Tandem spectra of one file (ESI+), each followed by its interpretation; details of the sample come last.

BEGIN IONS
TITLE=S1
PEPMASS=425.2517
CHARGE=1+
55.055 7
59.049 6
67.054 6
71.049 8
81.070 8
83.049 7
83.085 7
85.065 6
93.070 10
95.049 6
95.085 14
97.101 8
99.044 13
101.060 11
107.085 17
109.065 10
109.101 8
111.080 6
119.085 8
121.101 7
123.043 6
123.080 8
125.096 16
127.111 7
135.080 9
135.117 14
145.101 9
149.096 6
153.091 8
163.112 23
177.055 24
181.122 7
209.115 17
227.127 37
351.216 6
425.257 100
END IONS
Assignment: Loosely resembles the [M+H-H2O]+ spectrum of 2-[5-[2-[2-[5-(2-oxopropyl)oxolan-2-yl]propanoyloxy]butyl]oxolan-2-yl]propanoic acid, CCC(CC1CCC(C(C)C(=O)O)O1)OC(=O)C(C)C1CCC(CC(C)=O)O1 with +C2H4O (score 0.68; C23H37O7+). Ranked ion formulas (unconfirmed): C21H38NaO7+ 0.10. Low-mass fragments fit 163.112 C11H15O+, 125.096 C8H13O+, 107.085 C8H11+. It comes off at 5.0 min.

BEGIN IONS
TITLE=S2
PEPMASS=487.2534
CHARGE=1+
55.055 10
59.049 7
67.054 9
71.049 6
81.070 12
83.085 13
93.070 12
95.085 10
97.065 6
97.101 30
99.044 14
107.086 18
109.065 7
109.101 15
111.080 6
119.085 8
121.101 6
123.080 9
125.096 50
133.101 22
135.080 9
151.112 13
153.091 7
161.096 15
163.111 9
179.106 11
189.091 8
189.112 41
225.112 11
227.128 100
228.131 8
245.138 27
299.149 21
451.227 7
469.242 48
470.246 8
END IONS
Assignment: Tentative composition C24H39O10+. Estimated probability 0.78. It comes off at 5.1 min.

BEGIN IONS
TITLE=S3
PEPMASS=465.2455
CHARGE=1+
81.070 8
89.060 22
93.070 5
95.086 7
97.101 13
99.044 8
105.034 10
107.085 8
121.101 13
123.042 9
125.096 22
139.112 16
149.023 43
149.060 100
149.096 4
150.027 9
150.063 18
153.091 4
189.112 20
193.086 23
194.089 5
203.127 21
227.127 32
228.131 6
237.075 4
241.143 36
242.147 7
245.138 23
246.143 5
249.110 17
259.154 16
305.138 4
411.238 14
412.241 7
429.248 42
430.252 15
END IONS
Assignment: Ranked ion formulas (unconfirmed): C23H38NaO8+ 0.23. Low-mass fragments fit 139.112 C9H15O+, 125.096 C8H13O+, 89.060 C4H9O2+. Commonly read as 89.060 (polyethylene glycol unit), though other structures fit. It comes off at 5.1 min.

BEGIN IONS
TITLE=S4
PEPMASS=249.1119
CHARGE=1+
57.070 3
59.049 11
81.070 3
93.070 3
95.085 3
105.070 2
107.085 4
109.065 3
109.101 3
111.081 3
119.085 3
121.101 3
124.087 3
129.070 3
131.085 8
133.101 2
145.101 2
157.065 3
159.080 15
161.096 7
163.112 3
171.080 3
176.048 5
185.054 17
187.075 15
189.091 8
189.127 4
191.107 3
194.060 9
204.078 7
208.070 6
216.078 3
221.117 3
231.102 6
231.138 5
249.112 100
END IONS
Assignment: The ion is C14H17O4+. A better scan would help confirm this. Estimated probability 0.98. It comes off at 5.1 min.

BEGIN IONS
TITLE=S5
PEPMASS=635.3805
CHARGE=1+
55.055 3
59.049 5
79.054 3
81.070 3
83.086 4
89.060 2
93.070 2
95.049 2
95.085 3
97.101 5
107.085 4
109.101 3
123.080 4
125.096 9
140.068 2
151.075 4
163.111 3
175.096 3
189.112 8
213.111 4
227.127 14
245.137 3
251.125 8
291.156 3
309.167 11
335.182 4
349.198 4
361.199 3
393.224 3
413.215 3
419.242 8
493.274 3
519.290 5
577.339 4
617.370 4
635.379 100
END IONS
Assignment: Likely formula C35H54O10 ([M+H]+, ion C35H55O10+). A better scan would help confirm this. Estimated probability 0.71. It comes off at 5.1 min.
Structure candidates for C35H54O10 [M+H]+, most likely first: C=C(C)C1CCC(C)=CC1c1c(OC(=O)COCCOCCOC)cc(CCCCC)cc1OC(=O)COCCOCCOC, p=0.27; something else, p=0.73

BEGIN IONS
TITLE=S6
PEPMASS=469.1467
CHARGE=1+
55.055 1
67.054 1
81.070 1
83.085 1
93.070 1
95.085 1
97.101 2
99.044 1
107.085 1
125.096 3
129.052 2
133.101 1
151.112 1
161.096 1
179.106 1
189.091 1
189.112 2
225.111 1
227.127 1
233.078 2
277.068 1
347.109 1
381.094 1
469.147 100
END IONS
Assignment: Likely formula C23H26O9 ([M+Na]+, ion C23H26NaO9+). A better scan would help confirm this. Estimated probability 0.76. It comes off at 5.1 min.

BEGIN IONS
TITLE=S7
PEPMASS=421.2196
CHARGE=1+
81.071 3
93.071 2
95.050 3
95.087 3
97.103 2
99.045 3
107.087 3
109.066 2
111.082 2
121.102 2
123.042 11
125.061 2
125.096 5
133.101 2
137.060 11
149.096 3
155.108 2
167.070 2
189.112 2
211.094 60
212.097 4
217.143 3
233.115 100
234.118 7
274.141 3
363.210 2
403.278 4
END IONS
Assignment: Ranked ion formulas (unconfirmed): C21H34NaO7+ 0.24. Low-mass fragments fit 137.060 C8H9O2+, 125.096 C8H13O+. It comes off at 5.1 min.

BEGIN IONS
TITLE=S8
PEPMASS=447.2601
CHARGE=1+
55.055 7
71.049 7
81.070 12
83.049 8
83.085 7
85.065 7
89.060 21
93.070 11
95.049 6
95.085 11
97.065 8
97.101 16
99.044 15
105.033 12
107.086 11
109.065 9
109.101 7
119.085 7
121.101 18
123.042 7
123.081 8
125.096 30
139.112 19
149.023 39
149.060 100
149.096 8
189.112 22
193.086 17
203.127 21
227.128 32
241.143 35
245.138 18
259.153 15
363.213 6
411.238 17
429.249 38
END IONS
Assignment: Tentative composition C22H39O9+. It comes off at 5.1 min.

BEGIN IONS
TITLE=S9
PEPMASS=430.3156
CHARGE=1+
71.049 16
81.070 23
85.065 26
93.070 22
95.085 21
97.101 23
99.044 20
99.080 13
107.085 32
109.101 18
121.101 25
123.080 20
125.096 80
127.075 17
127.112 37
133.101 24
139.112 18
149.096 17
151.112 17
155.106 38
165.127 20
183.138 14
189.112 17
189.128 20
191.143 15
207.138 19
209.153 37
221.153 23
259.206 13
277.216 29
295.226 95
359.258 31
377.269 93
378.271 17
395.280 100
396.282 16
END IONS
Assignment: Likely formula C23H40O6 ([M+NH4]+, ion C23H44NO6+). Estimated probability 0.89. It comes off at 5.1 min.

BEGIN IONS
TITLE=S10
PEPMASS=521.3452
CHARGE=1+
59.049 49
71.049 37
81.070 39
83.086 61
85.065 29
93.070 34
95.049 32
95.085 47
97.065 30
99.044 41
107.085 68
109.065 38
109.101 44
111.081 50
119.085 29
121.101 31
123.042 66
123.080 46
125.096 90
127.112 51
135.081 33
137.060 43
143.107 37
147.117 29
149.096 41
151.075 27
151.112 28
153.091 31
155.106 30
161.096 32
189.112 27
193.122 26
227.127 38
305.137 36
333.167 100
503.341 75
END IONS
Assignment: Low-mass fragments fit 125.096 C8H13O+, 107.085 C8H11+, 83.086 C6H11+. It comes off at 5.1 min.

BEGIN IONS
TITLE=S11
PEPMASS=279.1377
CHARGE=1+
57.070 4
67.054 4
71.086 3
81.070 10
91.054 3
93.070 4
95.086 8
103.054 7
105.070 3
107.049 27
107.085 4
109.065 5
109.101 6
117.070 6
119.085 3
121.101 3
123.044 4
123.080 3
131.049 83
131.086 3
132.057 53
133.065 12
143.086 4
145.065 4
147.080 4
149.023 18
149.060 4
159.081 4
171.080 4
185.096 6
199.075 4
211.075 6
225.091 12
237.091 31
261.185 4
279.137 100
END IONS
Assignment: Tentative composition C19H19O2+. Estimated probability 0.68. It comes off at 5.1 min.

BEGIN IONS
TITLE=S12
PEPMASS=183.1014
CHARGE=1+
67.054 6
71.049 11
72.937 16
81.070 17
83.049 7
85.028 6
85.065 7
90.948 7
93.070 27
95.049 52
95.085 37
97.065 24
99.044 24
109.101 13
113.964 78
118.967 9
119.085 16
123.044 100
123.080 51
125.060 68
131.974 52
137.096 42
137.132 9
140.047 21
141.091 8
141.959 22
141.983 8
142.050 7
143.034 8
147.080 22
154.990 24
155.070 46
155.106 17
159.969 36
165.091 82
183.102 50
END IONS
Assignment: Likely formula C10H14O3 ([M+H]+, ion C10H15O3+). Estimated probability 0.82. It comes off at 5.1 min.

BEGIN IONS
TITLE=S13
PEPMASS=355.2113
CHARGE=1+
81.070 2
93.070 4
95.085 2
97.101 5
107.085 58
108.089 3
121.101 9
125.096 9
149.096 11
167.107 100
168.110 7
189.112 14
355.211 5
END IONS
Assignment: Likely formula C19H30O6 ([M+H]+, ion C19H31O6+). Estimated probability 0.90. It comes off at 5.2 min.

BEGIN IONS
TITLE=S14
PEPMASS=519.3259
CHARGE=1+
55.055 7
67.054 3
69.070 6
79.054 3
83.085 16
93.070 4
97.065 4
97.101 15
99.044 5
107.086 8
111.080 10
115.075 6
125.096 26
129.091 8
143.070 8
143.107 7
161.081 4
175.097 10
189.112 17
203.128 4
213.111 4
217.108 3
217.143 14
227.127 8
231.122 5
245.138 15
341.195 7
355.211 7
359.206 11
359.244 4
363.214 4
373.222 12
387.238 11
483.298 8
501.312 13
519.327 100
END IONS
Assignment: Ranked ion formulas (unconfirmed): C25H47N2O9+ 0.31. Low-mass fragments fit 125.096 C8H13O+, 97.101 C7H13+, 83.085 C6H11+. It comes off at 5.2 min.

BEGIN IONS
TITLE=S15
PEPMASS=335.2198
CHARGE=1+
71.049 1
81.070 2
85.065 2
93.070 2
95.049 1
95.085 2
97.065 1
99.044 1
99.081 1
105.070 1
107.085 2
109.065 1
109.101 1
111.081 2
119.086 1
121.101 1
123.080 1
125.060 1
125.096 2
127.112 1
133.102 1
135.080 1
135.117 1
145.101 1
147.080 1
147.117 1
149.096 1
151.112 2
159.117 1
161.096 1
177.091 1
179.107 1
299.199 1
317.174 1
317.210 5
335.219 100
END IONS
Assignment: Tentative composition C18H32NaO4+. A better scan would help confirm this. Estimated probability 0.75. It comes off at 5.2 min.

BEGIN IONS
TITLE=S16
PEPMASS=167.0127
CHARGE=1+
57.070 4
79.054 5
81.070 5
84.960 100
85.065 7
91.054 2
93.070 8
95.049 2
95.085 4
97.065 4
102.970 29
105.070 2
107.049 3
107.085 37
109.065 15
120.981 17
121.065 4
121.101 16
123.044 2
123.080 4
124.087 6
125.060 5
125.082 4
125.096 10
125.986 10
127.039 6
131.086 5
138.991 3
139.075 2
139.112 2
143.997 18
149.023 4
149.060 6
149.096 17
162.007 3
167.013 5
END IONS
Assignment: Reads as calcium adduct ion (CaC5H7N2O2+). Estimated probability 0.54. It comes off at 5.2 min.

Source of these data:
Source given for the study: built environment
Mass spectrometer: Q Exactive
Study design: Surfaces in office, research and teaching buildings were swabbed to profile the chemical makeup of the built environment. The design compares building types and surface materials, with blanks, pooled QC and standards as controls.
Material: linoleum surface swab
Method: C18 positive ESI Q Exactive Plus
Extract: 50% ethanol
Surface location: floor_addIfOfficeOrLab
Setting: office building
Study: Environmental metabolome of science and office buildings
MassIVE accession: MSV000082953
